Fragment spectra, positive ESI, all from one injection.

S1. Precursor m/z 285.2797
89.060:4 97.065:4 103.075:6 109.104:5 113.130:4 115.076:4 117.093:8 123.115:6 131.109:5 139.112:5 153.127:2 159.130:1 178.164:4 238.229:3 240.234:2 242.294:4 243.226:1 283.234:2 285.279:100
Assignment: Ion formula C18H37O2+; adduct and structure open. This scan alone may not settle the call. Elutes at 494 s.

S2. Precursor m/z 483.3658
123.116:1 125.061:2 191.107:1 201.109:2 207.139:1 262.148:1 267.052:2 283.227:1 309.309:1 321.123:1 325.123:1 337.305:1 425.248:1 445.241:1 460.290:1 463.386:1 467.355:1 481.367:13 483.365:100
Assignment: Best ion formula, uncertain: C28H51O6+. This scan alone may not settle the call. Elutes at 495 s.

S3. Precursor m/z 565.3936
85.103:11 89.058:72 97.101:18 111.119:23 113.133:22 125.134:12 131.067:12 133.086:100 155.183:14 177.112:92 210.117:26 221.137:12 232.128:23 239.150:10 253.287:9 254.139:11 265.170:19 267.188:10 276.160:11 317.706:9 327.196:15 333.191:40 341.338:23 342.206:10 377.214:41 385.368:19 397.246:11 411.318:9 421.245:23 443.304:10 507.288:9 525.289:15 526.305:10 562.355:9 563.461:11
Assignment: Fragments: 377.214 C18H33O8+, 177.112 C8H17O4+, 133.086 C6H13O3+, 89.058 C4H9O2+. Best ion formula, uncertain: C29H57O10+. Estimated probability 0.58. Elutes at 498 s.

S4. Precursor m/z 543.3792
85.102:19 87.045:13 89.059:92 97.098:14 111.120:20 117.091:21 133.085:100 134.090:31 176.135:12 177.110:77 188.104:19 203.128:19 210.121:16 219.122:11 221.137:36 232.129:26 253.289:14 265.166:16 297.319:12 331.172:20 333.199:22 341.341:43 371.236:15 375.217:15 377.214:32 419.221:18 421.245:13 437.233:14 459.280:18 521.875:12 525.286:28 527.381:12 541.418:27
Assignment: Fragments with one fitting formula: 89.059 C4H9O2+, 85.102 C6H13+. Often a marker: 89.059 (polyethylene glycol unit); isomers are possible. Elutes at 499 s.

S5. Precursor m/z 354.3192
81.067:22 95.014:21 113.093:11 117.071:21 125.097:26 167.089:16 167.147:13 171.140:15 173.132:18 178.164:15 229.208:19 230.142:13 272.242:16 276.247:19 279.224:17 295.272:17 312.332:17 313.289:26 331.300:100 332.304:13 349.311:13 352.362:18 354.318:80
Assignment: Fragments with one fitting formula: 125.097 C8H13O+, 117.071 C9H9+. Elutes at 500 s.

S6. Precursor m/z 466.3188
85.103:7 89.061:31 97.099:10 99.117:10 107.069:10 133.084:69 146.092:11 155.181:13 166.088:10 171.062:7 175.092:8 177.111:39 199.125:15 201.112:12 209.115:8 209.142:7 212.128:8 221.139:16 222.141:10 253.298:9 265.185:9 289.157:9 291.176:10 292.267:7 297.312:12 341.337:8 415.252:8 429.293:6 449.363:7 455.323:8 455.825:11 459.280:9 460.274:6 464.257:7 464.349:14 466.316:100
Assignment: Fragments with one fitting formula: 99.117 C7H15+, 89.061 C4H9O2+. Often a marker: 89.061 (polyethylene glycol unit); isomers are possible. Elutes at 504 s.

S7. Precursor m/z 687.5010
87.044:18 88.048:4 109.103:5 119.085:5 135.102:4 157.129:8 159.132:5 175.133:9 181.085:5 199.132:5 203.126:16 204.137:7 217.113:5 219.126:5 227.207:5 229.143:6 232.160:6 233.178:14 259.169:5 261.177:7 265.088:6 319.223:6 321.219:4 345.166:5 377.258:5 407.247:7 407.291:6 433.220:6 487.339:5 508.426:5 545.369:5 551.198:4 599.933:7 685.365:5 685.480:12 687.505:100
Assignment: Fragments with one fitting formula: 119.085 C9H11+, 87.044 C4H7O2+. Elutes at 516 s.

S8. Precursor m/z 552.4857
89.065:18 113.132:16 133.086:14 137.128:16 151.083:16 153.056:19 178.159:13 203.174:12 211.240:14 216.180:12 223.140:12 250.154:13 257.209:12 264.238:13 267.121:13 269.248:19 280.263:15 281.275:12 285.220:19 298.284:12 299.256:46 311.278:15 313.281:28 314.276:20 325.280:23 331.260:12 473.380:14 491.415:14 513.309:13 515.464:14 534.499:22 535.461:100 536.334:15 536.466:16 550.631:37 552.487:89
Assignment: Ion formula C30H66NO7+; adduct and structure open. This scan alone may not settle the call. Elutes at 516 s.

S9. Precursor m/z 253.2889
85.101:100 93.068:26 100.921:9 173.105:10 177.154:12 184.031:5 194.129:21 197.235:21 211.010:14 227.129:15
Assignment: Ion formula C18H37+; adduct and structure open. Elutes at 519 s.

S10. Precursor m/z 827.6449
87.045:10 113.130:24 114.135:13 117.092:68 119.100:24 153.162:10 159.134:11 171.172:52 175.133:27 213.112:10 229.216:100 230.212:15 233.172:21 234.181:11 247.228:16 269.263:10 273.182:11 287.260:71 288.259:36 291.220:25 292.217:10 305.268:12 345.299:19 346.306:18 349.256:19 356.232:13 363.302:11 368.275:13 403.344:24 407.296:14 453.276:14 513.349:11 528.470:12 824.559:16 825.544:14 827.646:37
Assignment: Fragments with one fitting formula: 117.092 C6H13O2+, 87.045 C4H7O2+. Elutes at 519 s.

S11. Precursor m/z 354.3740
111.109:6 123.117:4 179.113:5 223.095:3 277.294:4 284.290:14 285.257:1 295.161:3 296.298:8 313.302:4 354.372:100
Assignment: Best ion formula, uncertain: C23H48NO+. This scan alone may not settle the call. Elutes at 524 s.

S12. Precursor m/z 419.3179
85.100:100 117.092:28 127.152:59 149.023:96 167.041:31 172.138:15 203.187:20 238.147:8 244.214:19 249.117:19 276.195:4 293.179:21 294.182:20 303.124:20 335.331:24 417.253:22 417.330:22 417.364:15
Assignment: Ion C26H43O4+, likely [M+H]+ of C26H42O4; structure open. This scan alone may not settle the call. Estimated probability 0.83. Elutes at 531 s.
Candidates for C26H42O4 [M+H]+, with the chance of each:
Diisononyl phthalate, CC(C)CCCCCCOC(=O)c1ccccc1C(=O)OCCCCCCC(C)C: 0.09
2-(15-methylheptadecoxycarbonyl)benzoic acid, CCC(C)CCCCCCCCCCCCCCOC(=O)c1ccccc1C(=O)O: 0.04
dinonan-5-yl benzene-1,2-dicarboxylate, CCCCC(CCCC)OC(=O)c1ccccc1C(=O)OC(CCCC)CCCC: 0.03
none of these: 0.84

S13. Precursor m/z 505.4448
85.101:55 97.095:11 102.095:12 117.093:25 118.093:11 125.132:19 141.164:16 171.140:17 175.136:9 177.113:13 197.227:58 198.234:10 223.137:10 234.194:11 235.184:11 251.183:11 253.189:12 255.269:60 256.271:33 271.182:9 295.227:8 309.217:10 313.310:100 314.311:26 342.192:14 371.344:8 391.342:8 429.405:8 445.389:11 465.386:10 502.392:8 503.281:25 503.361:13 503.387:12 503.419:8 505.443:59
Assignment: Ion C29H61O6+, likely [M+H]+ of C29H60O6; structure open. This scan alone may not settle the call. Estimated probability 0.80. Elutes at 532 s.
Candidates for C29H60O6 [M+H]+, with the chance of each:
CCCCCCCCCCCCCCOCC(C)OCC(C)OCC(C)OCC(C)OCC(C)O (in silico): 0.15
none of these: 0.85

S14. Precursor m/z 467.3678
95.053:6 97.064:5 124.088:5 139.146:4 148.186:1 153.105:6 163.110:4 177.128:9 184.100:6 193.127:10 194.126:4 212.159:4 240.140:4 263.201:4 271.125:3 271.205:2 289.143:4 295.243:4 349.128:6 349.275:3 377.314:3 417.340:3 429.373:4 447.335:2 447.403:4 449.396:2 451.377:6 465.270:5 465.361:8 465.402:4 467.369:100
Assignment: Best ion formula, uncertain: C26H52NaO5+. Another ion of the same compound would help confirm this. Elutes at 533 s.

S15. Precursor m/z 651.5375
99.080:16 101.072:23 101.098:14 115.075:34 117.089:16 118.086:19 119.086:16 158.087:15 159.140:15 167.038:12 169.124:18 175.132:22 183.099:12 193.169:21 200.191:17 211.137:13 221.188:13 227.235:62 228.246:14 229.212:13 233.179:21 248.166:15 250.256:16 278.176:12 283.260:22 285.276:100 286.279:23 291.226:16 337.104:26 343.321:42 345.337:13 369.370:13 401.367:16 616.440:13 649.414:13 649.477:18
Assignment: Best ion formula, uncertain: C36H75O9+. This scan alone may not settle the call. Elutes at 535 s.

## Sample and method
Source: Homo sapiens
Instrument: maXis
Preparation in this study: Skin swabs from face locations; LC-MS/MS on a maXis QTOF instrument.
Material: facial skin swab
Time: day 14, 24 hours after use
Treatment: Colgate facial cleanser
Title: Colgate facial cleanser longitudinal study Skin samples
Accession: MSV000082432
